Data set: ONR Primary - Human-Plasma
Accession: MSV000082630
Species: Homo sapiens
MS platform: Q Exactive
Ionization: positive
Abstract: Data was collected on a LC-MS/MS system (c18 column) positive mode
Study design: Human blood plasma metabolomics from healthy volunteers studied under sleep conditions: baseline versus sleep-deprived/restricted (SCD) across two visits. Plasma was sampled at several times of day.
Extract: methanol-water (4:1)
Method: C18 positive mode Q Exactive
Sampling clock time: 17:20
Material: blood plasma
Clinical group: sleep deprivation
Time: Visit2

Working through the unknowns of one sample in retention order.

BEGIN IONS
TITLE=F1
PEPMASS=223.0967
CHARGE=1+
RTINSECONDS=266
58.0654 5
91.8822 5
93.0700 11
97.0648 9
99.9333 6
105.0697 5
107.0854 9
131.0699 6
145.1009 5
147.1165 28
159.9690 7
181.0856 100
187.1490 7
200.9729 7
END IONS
C12H15O4+; most likely C12H14O4 as [M+H]+. No structure assigned. (p = 0.79).
Fragment ions: 93.0700 C7H9+; 97.0648 C6H9O+; 105.0697 C8H9+; 107.0854 C8H11+; 131.0699 C6H11O3+ loss of C6H4O; 145.1009 C11H13+ loss of CH2O4; 181.0856 C10H13O3+ loss of C2H2O

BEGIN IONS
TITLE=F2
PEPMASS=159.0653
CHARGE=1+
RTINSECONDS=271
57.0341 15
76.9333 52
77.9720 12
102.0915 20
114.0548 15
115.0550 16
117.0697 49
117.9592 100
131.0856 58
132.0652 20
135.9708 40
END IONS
Reads as inorganic or metal-containing ion. This scan alone may not settle the call. (p = 0.78)

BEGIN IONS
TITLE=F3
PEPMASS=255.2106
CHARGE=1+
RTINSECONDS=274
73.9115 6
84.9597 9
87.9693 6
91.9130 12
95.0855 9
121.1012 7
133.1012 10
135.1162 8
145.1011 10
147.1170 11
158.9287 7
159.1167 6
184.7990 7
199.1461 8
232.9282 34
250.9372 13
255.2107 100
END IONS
Best ion formula, uncertain: C19H27+. This scan alone may not settle the call.

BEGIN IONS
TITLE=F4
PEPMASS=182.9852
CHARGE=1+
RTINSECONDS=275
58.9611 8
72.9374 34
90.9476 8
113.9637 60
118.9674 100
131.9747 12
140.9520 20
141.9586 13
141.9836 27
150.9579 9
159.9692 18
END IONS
Reads as inorganic or metal-containing ion. (p = 0.80)

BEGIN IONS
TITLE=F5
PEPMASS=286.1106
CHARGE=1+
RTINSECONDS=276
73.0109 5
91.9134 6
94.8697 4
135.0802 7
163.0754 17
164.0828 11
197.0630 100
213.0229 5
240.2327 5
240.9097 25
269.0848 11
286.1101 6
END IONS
Formula candidates: C13H20NO4S+ (score 0.86, explains 62%). Under C13H20NO4S+: fragment formulas: 269.0848 C13H17O4S+, 197.0630 C10H13O2S+, 163.0754 C10H11O2+, 135.0802 C9H11O+, 73.0109 C3H5S+. Losses from the precursor: NH3 to 269.0848.

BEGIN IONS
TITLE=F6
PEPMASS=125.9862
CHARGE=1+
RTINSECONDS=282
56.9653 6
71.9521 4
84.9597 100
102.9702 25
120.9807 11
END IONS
Probably not a sample metabolite as such: calcium adduct ion, CaC3H4NO2+. (p = 0.65)

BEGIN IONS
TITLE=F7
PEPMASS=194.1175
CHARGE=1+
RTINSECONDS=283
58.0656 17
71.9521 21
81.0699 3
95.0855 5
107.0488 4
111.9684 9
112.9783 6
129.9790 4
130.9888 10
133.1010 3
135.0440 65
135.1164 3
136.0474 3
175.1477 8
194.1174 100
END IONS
C11H16NO2+; most likely C11H16NO2 as [M]+. No structure assigned. (p = 0.80).
Fragment ions: 58.0656 C3H8N+; 81.0699 C6H9+; 95.0855 C7H11+ loss of C4H5NO2; 107.0488 C7H7O+ loss of C4H9NO; 133.1010 C10H13+ loss of CH3NO2; 135.0440 C8H7O2+ loss of C3H9N; 135.1164 C10H15+ loss of CHNO2; 194.1174 C11H16NO2+ precursor
Structure candidates for C11H16NO2 [M]+, most likely first: (4-carboxyphenyl)methyl-trimethylazanium, C[N+](C)(C)Cc1ccc(C(=O)O)cc1 48%; (3-carboxyphenyl)methyl-trimethylazanium, C[N+](C)(C)Cc1cccc(C(=O)O)c1 3%; none of these 49%

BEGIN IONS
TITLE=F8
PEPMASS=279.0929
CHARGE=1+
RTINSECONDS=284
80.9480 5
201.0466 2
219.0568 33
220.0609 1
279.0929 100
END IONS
Best ion formula, uncertain: C18H16OP+.

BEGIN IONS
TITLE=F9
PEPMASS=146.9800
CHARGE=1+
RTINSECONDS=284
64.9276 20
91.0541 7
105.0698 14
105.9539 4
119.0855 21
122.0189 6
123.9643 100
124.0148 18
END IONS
Reads as inorganic or metal-containing ion. This scan alone may not settle the call. (p = 0.76)

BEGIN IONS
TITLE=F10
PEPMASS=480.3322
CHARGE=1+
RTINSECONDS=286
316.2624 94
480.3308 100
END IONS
Ion formula C27H46NO6+; adduct and structure open. This scan alone may not settle the call. (p = 0.93).
Fragment ions: 316.2624 C21H34NO+; 480.3308 C27H46NO6+ precursor

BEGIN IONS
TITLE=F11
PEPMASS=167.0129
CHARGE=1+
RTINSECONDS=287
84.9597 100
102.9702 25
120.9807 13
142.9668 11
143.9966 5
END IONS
Reads as inorganic or metal-containing ion. (p = 0.80)

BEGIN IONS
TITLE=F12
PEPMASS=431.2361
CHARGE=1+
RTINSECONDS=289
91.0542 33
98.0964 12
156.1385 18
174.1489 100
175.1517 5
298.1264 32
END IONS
Formula candidates: C24H35N2O3S+ (score 0.77, explains 79%). If right, neutral C24H34N2O3S, [M+H]+. Under C24H35N2O3S+: fragment formulas: 298.1264 C18H20NOS+, 174.1489 C9H20NO2+, 156.1385 C9H18NO+, 98.0964 C6H12N+, 91.0542 C7H7+.

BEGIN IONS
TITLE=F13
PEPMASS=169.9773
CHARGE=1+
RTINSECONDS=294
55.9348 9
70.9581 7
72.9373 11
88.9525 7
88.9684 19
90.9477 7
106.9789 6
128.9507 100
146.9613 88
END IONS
Reads as inorganic or metal-containing ion. (p = 0.80)

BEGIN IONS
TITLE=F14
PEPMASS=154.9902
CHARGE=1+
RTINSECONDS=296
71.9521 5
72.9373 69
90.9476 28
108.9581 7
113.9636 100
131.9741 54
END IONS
Reads as inorganic or metal-containing ion. (p = 0.80)

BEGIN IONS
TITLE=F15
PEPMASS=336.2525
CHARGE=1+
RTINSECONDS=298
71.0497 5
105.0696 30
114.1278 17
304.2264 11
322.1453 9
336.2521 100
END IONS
Best ion formula, uncertain: C20H34NO3+. This scan alone may not settle the call. (p = 0.85).
Fragment ions: 71.0497 C4H7O+; 105.0696 C8H9+; 114.1278 C7H16N+; 304.2264 C19H30NO2+ loss of CH4O; 336.2521 C20H34NO3+ precursor
